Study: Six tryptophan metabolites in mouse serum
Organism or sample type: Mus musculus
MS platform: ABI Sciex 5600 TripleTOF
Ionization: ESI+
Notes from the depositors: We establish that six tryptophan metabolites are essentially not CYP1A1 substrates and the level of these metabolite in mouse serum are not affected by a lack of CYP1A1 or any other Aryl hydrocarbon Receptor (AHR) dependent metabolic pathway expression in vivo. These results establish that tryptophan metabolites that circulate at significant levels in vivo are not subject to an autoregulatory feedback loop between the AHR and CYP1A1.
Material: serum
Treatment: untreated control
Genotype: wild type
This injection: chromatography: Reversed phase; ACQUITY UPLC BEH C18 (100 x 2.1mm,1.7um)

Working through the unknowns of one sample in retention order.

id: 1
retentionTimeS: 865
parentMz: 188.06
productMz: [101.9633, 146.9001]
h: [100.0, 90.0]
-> Reads as inorganic or metal-containing ion. A better scan would help confirm this.

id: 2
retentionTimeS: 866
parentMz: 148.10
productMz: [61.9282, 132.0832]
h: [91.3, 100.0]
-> Reads as inorganic or metal-containing ion. A better scan would help confirm this.

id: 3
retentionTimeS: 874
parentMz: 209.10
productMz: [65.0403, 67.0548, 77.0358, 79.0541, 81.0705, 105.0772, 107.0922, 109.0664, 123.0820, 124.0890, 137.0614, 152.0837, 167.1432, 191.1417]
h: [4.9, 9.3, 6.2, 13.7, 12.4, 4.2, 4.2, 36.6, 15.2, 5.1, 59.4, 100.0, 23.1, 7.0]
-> Unassigned.

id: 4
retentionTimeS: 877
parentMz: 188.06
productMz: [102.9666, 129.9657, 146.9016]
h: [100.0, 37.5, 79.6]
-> Reads as inorganic or metal-containing ion. A better scan would help confirm this.

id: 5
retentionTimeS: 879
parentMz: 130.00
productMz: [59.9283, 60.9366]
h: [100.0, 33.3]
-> Reads as inorganic or metal-containing ion. A better scan would help confirm this.

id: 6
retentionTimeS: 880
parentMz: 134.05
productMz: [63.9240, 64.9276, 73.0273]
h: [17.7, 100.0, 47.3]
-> Reads as inorganic or metal-containing ion. A better scan would help confirm this.

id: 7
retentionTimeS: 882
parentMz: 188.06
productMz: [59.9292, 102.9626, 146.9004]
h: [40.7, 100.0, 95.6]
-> Reads as inorganic or metal-containing ion. A better scan would help confirm this.

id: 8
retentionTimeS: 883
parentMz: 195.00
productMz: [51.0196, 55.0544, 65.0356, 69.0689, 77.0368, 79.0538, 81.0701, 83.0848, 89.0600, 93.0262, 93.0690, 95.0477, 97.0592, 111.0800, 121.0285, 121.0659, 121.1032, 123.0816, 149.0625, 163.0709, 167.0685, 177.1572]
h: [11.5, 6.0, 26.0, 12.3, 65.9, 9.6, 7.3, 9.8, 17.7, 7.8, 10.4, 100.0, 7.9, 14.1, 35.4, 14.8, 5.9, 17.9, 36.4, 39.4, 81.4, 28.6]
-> Unassigned.

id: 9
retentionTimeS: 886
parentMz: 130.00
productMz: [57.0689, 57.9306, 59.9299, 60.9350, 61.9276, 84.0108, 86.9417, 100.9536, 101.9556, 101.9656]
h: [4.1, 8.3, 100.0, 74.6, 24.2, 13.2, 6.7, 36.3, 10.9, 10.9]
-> Reads as inorganic or metal-containing ion.

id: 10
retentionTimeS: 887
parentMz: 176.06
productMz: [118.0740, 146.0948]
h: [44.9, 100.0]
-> Reads as inorganic or metal-containing ion. A better scan would help confirm this.

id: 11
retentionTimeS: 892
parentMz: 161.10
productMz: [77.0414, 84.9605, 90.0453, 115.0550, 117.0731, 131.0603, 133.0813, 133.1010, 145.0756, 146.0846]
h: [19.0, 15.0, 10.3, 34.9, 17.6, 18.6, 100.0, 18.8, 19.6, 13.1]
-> No confident match or formula.

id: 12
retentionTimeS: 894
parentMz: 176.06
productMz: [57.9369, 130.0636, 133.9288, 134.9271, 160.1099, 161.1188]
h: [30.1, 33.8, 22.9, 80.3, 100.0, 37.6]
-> Reads as inorganic or metal-containing ion. A better scan would help confirm this.

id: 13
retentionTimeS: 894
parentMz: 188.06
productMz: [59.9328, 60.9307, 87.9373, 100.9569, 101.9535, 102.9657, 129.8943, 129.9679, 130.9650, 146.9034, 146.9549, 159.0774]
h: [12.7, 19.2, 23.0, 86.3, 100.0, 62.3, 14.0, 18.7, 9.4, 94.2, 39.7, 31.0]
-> Reads as inorganic or metal-containing ion.

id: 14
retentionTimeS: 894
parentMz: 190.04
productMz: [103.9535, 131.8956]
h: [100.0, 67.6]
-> Reads as inorganic or metal-containing ion. A better scan would help confirm this.

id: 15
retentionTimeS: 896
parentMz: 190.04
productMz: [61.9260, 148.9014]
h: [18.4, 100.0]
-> Reads as inorganic or metal-containing ion. A better scan would help confirm this.

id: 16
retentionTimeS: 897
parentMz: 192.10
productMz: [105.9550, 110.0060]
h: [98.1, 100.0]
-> Reads as inorganic or metal-containing ion. A better scan would help confirm this.

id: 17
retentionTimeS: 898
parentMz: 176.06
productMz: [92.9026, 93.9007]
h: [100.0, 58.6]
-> Reads as inorganic or metal-containing ion. A better scan would help confirm this.

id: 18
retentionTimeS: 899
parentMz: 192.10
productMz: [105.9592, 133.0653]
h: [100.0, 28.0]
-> Reads as inorganic or metal-containing ion. A better scan would help confirm this.

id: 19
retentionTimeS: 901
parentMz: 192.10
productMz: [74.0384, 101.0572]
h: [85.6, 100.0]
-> Reads as inorganic or metal-containing ion. A better scan would help confirm this.

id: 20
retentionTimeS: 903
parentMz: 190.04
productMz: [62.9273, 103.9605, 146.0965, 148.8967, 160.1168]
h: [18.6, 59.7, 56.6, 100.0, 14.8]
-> Reads as inorganic or metal-containing ion. A better scan would help confirm this.

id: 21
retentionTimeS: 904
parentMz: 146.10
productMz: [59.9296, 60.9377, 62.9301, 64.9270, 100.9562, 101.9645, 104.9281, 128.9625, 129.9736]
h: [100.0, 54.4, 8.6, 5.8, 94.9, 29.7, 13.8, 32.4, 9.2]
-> Reads as inorganic or metal-containing ion.

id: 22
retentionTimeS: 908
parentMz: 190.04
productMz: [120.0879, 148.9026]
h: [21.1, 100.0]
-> Reads as inorganic or metal-containing ion. A better scan would help confirm this.
